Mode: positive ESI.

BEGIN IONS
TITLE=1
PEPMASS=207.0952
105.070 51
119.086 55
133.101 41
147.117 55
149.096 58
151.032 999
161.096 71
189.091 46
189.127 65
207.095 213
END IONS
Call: C11H15N2S+; most likely C11H14N2S as [M+H]+. No structure assigned. RT 6.9 min.
Assigned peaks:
105.070 C8H9+ (C3H6N2S lost)
119.086 C9H11+ (C2H4N2S lost)
133.101 C10H13+ (CH2N2S lost)
147.117 C11H15+ (N2S lost)
151.032 C7H7N2S+ (C4H8 lost)
207.095 C11H15N2S+ precursor

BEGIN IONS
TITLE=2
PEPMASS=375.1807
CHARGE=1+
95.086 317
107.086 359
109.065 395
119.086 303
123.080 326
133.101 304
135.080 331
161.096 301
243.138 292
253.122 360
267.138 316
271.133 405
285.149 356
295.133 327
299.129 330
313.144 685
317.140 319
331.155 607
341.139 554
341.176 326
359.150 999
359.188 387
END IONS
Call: The ion is C21H27O6+. RT 5.8 min.
Assigned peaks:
95.086 C7H11+
107.086 C8H11+
109.065 C7H9O+
119.086 C9H11+
123.080 C8H11O+
133.101 C10H13+
135.080 C9H11O+
161.096 C11H13O+
243.138 C16H19O2+ (C5H8O4 lost)
253.122 C17H17O2+ (C4H10O4 lost)
267.138 C18H19O2+ (C3H8O4 lost)
271.133 C17H19O3+ (C4H8O3 lost)
285.149 C18H21O3+ (C3H6O3 lost)
295.133 C19H19O3+ (C2H8O3 lost)
299.129 C18H19O4+ (C3H8O2 lost)
313.144 C19H21O4+ (C2H6O2 lost)
341.139 C20H21O5+ (CH6O lost)

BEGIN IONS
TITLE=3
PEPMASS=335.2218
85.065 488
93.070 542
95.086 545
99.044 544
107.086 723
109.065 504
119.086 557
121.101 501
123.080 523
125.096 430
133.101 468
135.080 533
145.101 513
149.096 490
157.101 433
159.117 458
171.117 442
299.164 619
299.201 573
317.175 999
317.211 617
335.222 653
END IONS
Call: The ion is C20H31O4+. RT 7.2 min.
Assigned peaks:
85.065 C5H9O+
93.070 C7H9+
95.086 C7H11+
99.044 C5H7O2+
107.086 C8H11+
109.065 C7H9O+
119.086 C9H11+
123.080 C8H11O+
125.096 C8H13O+
133.101 C10H13+
135.080 C9H11O+
145.101 C11H13+ (C9H18O4 lost)
149.096 C10H13O+ (C10H18O3 lost)
157.101 C12H13+ (C8H18O4 lost)
159.117 C12H15+ (C8H16O4 lost)
171.117 C13H15+ (C7H16O4 lost)
299.201 C20H27O2+ (2 H2O lost)
317.211 C20H29O3+ (H2O lost)
335.222 C20H31O4+ precursor

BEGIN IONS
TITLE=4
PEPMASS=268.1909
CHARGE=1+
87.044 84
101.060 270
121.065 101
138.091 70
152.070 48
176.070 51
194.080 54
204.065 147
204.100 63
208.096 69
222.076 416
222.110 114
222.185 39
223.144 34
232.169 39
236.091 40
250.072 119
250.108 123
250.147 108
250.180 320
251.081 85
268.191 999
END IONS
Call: C15H26NO3+; most likely C15H25NO3 as [M+H]+. No structure assigned. RT 3.9 min.

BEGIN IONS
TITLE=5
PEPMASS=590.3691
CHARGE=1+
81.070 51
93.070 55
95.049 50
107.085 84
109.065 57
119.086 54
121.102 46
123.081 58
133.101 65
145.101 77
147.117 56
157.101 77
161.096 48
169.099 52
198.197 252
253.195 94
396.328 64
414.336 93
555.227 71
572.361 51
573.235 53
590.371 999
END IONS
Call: Ion formula probably C33H52NO8+. RT 6.8 min.
Assigned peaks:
81.070 C6H9+
93.070 C7H9+
95.049 C6H7O+
107.085 C8H11+
109.065 C7H9O+
119.086 C9H11+
123.081 C8H11O+
133.101 C10H13+
145.101 C11H13+
147.117 C11H15+
157.101 C12H13+
161.096 C11H13O+
253.195 C19H25+
414.336 C27H44NO2+ (C6H8O6 lost)
590.371 C33H52NO8+ precursor

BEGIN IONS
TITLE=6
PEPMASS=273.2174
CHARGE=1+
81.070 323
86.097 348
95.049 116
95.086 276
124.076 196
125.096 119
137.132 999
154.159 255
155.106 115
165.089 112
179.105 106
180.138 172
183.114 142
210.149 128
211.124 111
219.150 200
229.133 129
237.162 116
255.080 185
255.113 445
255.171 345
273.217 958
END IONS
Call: Ion formula probably C14H29N2O3+. A better scan would help confirm this. RT 3.9 min.
Assigned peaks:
81.070 C6H9+ (C8H20N2O3 lost)
86.097 C5H12N+ (C9H17NO3 lost)
95.049 C6H7O+ (C8H22N2O2 lost)
95.086 C7H11+ (C7H18N2O3 lost)
124.076 C7H10NO+ (C7H19NO2 lost)
125.096 C8H13O+ (C6H16N2O2 lost)
137.132 C10H17+ (C4H12N2O3 lost)
154.159 C10H20N+ (C4H9NO3 lost)
155.106 C9H15O2+ (C5H14N2O lost)
180.138 C11H18NO+ (C3H11NO2 lost)
210.149 C12H20NO2+ (C2H9NO lost)
273.217 C14H29N2O3+ precursor

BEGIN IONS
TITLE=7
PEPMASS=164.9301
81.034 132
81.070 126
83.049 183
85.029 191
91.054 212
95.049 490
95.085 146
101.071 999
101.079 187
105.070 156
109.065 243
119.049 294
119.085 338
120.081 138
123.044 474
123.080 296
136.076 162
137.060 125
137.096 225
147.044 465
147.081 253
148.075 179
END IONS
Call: No annotation. RT 0.7 min.

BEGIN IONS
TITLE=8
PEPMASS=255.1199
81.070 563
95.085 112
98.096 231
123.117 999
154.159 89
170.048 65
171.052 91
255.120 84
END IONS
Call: Tentatively Proguanil, CC(C)NC(=N)NC(N)=Nc1ccc(Cl)cc1 (C11H16ClN5, [M+H]+). The selected precursor is its M+1 isotope peak. RT 6.1 min.

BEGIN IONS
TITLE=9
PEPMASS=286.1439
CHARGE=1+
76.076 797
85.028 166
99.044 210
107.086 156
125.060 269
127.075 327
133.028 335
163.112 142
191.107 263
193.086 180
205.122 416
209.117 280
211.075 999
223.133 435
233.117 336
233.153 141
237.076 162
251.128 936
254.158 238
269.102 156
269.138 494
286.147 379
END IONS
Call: C17H20NO3+; most likely C17H19NO3 as [M+H]+. No structure assigned. Likely class: Benzene and substituted derivatives. A better scan would help confirm this. RT 5.6 min.
Assigned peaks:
76.076 C3H10NO+
85.028 C4H5O2+
99.044 C5H7O2+ (C12H13NO lost)
107.086 C8H11+ (C9H9NO3 lost)
125.060 C7H9O2+ (C10H11NO lost)
127.075 C7H11O2+ (C10H9NO lost)
133.028 C8H5O2+ (C9H15NO lost)
163.112 C11H15O+ (C6H5NO2 lost)
191.107 C12H15O2+ (C5H5NO lost)
193.086 C11H13O3+ (C6H7N lost)
205.122 C13H17O2+ (C4H3NO lost)
209.117 C12H17O3+ (C5H3N lost)
211.075 C14H11O2+ (C3H9NO lost)
233.117 C14H17O3+ (C3H3N lost)

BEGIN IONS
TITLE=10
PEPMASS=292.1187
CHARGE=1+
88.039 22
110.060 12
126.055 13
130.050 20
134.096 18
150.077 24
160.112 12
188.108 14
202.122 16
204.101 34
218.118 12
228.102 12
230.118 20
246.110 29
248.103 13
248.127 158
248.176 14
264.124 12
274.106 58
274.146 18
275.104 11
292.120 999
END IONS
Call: By mass alone: 160.112 C11H14N+, 150.077 C6H8N5+, 134.096 C9H12N+, 130.050 C5H8NO3+, 126.055 C6H8NO2+, 110.060 C6H8NO+, 88.039 C3H6NO2+. RT 0.7 min.

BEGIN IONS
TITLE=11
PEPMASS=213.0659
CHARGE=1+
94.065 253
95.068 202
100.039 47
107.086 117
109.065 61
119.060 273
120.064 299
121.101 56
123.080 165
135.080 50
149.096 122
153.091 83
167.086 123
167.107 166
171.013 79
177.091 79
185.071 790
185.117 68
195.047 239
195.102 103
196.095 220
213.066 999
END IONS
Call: C12H9N2O2+; most likely C12H8N2O2 as [M+H]+. No structure assigned. RT 4.4 min.

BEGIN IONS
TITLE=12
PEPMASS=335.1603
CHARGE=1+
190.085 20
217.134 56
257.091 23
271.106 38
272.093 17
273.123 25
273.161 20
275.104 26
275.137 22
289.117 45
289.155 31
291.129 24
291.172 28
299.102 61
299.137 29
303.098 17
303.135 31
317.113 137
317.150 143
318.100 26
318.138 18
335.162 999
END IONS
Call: Ion formula probably C17H23N2O5+. A better scan would help confirm this. RT 3.5 min.

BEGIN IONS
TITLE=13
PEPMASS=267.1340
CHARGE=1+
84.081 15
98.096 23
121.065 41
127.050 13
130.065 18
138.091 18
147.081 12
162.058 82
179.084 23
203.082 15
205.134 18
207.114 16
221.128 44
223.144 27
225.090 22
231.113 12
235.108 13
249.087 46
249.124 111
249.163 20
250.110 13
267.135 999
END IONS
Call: C13H19N2O4+; most likely C13H18N2O4 as [M+H]+. No structure assigned. A better scan would help confirm this. RT 2.2 min.
Assigned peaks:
84.081 C5H10N+ (C8H9NO4 lost)
98.096 C6H12N+ (C7H7NO4 lost)
121.065 C8H9O+ (C5H10N2O3 lost)
127.050 C5H7N2O2+ (C8H12O2 lost)
130.065 C9H8N+ (C4H11NO4 lost)
138.091 C8H12NO+ (C5H7NO3 lost)
147.081 C10H11O+ (C3H8N2O3 lost)
203.082 C11H11N2O2+ (C2H8O2 lost)
205.134 C12H17N2O+ (CH2O3 lost)
207.114 C11H15N2O2+ (C2H4O2 lost)
221.128 C12H17N2O2+ (CH2O2 lost)
223.144 C12H19N2O2+ (CO2 lost)
231.113 C13H15N2O2+ (2 H2O lost)
235.108 C12H15N2O3+ (CH4O lost)
249.124 C13H17N2O3+ (H2O lost)
267.135 C13H19N2O4+ precursor

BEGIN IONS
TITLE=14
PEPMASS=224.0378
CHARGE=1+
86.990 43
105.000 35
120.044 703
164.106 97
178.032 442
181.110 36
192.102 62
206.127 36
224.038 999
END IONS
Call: Tentatively Dihydroaeruginoic acid, O=C(O)C1CSC(c2ccccc2O)=N1 (C10H9NO3S, [M+H]+). This spectrum alone may not be enough to confirm it. RT 6.8 min.
Chance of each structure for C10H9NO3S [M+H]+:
Dihydroaeruginoic acid, O=C(O)C1CSC(c2ccccc2O)=N1 0.65
something else 0.35
Assigned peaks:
86.990 C3H3OS+ (C7H7NO2 lost)
105.000 C3H5O2S+ (C7H5NO lost)
120.044 C7H6NO+ (C3H4O2S lost)
178.032 C9H8NOS+ (CH2O2 lost)
224.038 C10H10NO3S+ precursor

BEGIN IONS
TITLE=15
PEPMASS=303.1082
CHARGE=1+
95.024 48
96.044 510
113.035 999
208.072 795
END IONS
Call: Ranked ion formulas (unconfirmed): C14H15N4O4+ (85% of fragment height). By mass alone: 113.035 C4H5N2O2+, 96.044 C5H6NO+. RT 1.6 min.

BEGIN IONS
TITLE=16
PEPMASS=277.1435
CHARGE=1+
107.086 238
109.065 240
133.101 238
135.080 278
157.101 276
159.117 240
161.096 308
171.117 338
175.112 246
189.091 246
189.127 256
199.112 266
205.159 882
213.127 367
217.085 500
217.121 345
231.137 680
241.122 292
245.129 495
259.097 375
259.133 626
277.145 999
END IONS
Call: Neutral losses: H2O to 259.133, CH2O2 to 231.137, C2H4O2 to 217.121, CH2O2 + H2O to 213.127. By mass alone: 171.117 C13H15+, 159.117 C12H15+, 157.101 C12H13+, 135.080 C9H11O+, 133.101 C10H13+, 109.065 C7H9O+, 107.086 C8H11+. RT 6.6 min.

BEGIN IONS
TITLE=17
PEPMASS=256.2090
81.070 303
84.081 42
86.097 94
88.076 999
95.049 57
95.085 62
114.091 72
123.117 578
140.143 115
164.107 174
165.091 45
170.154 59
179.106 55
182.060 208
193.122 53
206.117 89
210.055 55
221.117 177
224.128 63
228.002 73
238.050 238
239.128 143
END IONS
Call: By mass alone: 140.143 C9H18N+, 123.117 C9H15+, 95.085 C7H11+, 86.097 C5H12N+, 81.070 C6H9+. RT 6.4 min.

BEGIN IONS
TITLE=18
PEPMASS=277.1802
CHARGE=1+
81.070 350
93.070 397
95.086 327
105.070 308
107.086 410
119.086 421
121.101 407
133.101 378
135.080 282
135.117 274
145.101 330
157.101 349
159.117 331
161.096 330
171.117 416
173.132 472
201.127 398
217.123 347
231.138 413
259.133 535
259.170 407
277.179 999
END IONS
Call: The ion is C17H25O3+. RT 7.9 min.
Assigned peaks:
81.070 C6H9+ (C11H16O3 lost)
93.070 C7H9+ (C10H16O3 lost)
95.086 C7H11+ (C10H14O3 lost)
105.070 C8H9+ (C9H16O3 lost)
107.086 C8H11+ (C9H14O3 lost)
119.086 C9H11+ (C8H14O3 lost)
133.101 C10H13+ (C7H12O3 lost)
135.080 C9H11O+ (C8H14O2 lost)
135.117 C10H15+ (C7H10O3 lost)
145.101 C11H13+ (C6H12O3 lost)
157.101 C12H13+ (C5H12O3 lost)
159.117 C12H15+ (C5H10O3 lost)
161.096 C11H13O+ (C6H12O2 lost)
171.117 C13H15+ (C4H10O3 lost)
173.132 C13H17+ (C4H8O3 lost)
201.127 C14H17O+ (C3H8O2 lost)
217.123 C14H17O2+ (C3H8O lost)
231.138 C15H19O2+ (C2H6O lost)
259.170 C17H23O2+ (H2O lost)
277.179 C17H25O3+ precursor

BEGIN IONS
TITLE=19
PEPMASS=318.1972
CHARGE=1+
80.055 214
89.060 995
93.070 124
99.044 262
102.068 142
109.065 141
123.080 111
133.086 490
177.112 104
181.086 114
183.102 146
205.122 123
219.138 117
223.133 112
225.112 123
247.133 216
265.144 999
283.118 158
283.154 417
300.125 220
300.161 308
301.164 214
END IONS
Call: By mass alone: 109.065 C7H9O+, 99.044 C5H7O2+, 93.070 C7H9+, 89.060 C4H9O2+. RT 4.8 min.

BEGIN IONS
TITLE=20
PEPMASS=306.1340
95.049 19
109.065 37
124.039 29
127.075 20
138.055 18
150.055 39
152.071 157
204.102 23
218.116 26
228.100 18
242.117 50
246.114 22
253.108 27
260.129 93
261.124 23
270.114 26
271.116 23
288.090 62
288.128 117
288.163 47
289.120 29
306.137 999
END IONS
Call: Neutral losses: 2 H2O to 270.114, CH2O2 to 260.129, CH2O2 + H2O to 242.117. By mass alone: 152.071 C8H10NO2+, 138.055 C7H8NO2+, 127.075 C7H11O2+, 124.039 C6H6NO2+, 109.065 C7H9O+, 95.049 C6H7O+. RT 3.1 min.

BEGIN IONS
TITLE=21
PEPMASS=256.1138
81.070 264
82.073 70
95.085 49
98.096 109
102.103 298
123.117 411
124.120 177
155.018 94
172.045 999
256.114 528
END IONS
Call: The ion is C11H17ClN5+. The selected precursor is its M+2 isotope peak. RT 6.1 min.

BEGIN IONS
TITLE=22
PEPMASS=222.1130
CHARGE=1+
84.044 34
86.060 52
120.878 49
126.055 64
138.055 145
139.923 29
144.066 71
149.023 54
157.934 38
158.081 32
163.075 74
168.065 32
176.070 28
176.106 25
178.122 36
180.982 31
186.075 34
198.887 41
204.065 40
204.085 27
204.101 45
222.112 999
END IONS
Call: Ion formula probably C12H16NO3+. RT 0.7 min.
Assigned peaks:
84.044 C4H6NO+ (C8H10O2 lost)
86.060 C4H8NO+ (C8H8O2 lost)
126.055 C6H8NO2+ (C6H8O lost)
138.055 C7H8NO2+ (C5H8O lost)
144.066 C6H10NO3+ (C6H6 lost)
149.023 C8H5O3+ (C4H11N lost)
158.081 C7H12NO3+ (C5H4 lost)
163.075 C10H11O2+ (C2H5NO lost)
168.065 C8H10NO3+ (C4H6 lost)
176.070 C10H10NO2+ (C2H6O lost)
176.106 C11H14NO+ (CH2O2 lost)
178.122 C11H16NO+ (CO2 lost)
222.112 C12H16NO3+ precursor

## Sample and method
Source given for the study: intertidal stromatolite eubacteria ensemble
MS platform: Q Exactive
Study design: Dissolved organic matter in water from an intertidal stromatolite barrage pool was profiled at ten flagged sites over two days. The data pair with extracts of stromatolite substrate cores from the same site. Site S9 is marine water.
Sample: extract: methanol (100%); method: C18 reverse phase, positive ESI, Q Exactive; setting: stromatolite barrage pool; material: pool water (dissolved organic matter); site: S3
Dataset: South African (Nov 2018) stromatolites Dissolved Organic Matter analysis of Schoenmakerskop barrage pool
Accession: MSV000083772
